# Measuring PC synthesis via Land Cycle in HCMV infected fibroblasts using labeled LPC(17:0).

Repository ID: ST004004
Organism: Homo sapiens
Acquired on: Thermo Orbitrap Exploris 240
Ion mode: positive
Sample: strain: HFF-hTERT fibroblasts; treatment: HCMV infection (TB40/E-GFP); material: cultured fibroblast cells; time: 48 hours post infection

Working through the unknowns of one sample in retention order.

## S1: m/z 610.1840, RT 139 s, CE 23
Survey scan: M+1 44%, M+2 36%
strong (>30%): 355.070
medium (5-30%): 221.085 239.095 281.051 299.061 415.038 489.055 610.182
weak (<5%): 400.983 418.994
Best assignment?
Likely siloxane background ion.

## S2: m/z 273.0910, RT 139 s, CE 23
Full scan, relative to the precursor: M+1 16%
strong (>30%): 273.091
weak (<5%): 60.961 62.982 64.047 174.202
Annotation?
Tentative composition C19H13O2+. A better scan would help confirm this.

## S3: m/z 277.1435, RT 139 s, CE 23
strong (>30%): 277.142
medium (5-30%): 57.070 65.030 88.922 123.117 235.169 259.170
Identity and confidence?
Tentative composition C16H21O4+. The call may need more than this one scan. The spectrum may be mixed.

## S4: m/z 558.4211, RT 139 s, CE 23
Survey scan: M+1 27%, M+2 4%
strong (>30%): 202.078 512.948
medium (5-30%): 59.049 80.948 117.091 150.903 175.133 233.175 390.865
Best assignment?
Tentative composition C27H60NO10+.

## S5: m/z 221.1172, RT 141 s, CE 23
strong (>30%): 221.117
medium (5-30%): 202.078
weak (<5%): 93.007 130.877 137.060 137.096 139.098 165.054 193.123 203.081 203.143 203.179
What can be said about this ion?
Tentative composition C13H17O3+. A better scan would help confirm this. The spectrum may be mixed.

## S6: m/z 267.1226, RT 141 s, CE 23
strong (>30%): 267.123 [precursor]
medium (5-30%): 83.049 [C5H7O+ loss of C9H12O4] 101.060 [C5H9O2+ loss of C9H10O3] 107.049 [C7H7O+ loss of C7H12O4] 202.078
weak (<5%): 50.917 56.940 71.049 [C4H7O+ loss of C10H12O4] 84.019 149.060 [C9H9O2+ loss of C5H10O3] 161.081 [C7H13O4+ loss of C7H6O] 183.221 203.084 225.127 249.185
What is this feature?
Ion C14H19O5+, likely [M+H]+ of C14H18O5; structure open. The spectrum may be mixed.
Ranked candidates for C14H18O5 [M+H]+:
0.09 COC1CC(O)C2OC(c3ccccc3)OCC2O1
0.08 Methyl 4,6-O-benzylidene-3-deoxy-a-glucopyranoside, COC1OC2COC(c3ccccc3)OC2CC1O
0.05 CC1OC2COC(c3ccccc3)OC2C(O)C1O
0.04 O=C(CCc1ccc(O)cc1)OCC1(CO)COC1 (in silico)
0.03 [5-(hydroxymethyl)-2-phenyl-1,3-dioxan-5-yl]methyl acetate, CC(=O)OCC1(CO)COC(c2ccccc2)OC1 (in silico)
0.71 other

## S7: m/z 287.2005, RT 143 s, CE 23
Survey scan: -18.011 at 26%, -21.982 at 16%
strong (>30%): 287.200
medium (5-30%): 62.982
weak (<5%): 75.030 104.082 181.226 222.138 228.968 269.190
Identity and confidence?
Tentative composition C19H27O2+. A better scan would help confirm this.

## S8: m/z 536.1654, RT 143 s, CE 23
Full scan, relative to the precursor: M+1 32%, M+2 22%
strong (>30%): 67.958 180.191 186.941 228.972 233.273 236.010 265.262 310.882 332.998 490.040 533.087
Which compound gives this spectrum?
Likely siloxane background ion. A better scan would help confirm this.

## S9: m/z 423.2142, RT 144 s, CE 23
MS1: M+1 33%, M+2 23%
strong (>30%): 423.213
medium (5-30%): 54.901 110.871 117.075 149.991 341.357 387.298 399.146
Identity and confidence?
Tentative composition C24H32NaO5+. This ion alone may not settle the call.

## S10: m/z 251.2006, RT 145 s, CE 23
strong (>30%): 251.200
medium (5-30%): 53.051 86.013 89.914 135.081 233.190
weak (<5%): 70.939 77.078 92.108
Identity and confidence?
Tentative composition C16H27O2+. The spectrum may be mixed.

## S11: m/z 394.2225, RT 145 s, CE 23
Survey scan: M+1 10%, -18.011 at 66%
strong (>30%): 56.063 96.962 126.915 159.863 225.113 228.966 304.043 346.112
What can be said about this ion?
Tentative composition C21H32NO6+. This ion alone may not settle the call. Much of the strong signal is not assigned to this ion.

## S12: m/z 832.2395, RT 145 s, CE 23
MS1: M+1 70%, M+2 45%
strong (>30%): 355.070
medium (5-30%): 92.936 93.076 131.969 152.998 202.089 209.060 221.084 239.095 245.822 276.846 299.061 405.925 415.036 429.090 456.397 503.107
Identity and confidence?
Likely siloxane background ion. A better scan would help confirm this.

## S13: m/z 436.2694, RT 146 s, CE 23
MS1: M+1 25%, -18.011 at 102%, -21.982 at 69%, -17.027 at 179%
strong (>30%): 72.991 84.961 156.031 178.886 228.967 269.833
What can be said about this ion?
Tentative composition C24H38NO6+. This ion alone may not settle the call. Much of the strong signal is not assigned to this ion.

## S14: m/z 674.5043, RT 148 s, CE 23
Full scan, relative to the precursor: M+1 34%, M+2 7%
strong (>30%): 117.091 [C6H13O2+] 175.133 [C9H19O3+] 233.175 [C12H25O4+]
medium (5-30%): 115.075 [C6H11O2+] 161.799 183.940 222.755 229.958 323.157 393.321 [C21H45O6+] 478.181 527.750
What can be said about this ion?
Tentatively PPG (11), CC(O)COC(C)COC(C)COC(C)COC(C)COC(C)COC(C)COC(C)COC(C)COC(C)COC(C)CO (C33H68O12, [M+NH4]+). Class: Organooxygen compounds.
Ranked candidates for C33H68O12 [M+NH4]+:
0.67 PPG (11), CC(O)COC(C)COC(C)COC(C)COC(C)COC(C)COC(C)COC(C)COC(C)COC(C)COC(C)CO
0.33 other

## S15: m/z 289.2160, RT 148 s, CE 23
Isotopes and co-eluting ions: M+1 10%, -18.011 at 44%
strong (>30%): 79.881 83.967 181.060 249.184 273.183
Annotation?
Tentative composition C19H29O2+.

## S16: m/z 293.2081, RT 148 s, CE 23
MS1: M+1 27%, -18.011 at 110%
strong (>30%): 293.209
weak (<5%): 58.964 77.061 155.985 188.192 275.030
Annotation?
Composition C16H30NaO3+; not identified further. This ion alone may not settle the call.

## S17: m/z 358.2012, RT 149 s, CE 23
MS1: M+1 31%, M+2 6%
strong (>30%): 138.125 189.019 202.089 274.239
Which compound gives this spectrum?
Tentative composition C21H28NO4+.

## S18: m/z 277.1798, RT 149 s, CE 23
strong (>30%): 277.179 [precursor]
weak (<5%): 221.117 [C13H17O3+ loss of C4H8] 235.169 [C15H23O2+ loss of C2H2O]
What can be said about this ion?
Composition C17H25O3+; not identified further. A better scan would help confirm this. The spectrum may be mixed.

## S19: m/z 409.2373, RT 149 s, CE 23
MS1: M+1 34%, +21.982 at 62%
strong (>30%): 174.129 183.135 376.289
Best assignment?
Tentative composition C26H33O4+. A better scan would help confirm this. Much of the strong signal is not assigned to this ion.
